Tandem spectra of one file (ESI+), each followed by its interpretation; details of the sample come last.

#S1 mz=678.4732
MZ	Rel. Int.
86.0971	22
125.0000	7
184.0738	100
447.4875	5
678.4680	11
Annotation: C35H69NO9P+; most likely C35H68NO9P as [M+H]+. No structure assigned. Class: Glycerophospholipids. Estimated probability 0.82. Observed at 183 s.
Peak assignments: 678.4680 = precursor; 184.0738 = C5H15NO4P+; 125.0000 = C2H6O4P+; 86.0971 = C5H12N+

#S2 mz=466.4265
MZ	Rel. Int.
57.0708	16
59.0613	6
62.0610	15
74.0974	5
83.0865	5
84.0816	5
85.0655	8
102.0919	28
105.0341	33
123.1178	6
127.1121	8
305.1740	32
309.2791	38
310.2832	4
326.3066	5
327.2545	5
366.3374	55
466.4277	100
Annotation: Small ions: 123.1178 C9H15+, 102.0919 C5H12NO+, 85.0655 C5H9O+, 84.0816 C5H10N+, 83.0865 C6H11+, 74.0974 C4H12N+, 62.0610 C2H8NO+, 59.0613 C2H7N2+, 57.0708 C4H9+. No confident formula. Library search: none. Observed at 185 s.

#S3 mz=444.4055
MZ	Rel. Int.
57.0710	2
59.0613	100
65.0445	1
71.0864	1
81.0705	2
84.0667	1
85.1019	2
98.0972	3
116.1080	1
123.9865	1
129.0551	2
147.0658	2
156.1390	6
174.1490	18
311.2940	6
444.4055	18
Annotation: Small ions: 156.1390 C9H18NO+, 59.0613 C2H7N2+. No confident formula. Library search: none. Observed at 221 s.

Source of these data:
Organism or sample type: Homo sapiens
Study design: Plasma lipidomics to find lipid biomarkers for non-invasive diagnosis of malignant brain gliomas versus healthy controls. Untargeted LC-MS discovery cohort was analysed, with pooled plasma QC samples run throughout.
This injection: extract: chloroform/methanol (2:1); method: positive mode (ESI+); material: plasma
Title: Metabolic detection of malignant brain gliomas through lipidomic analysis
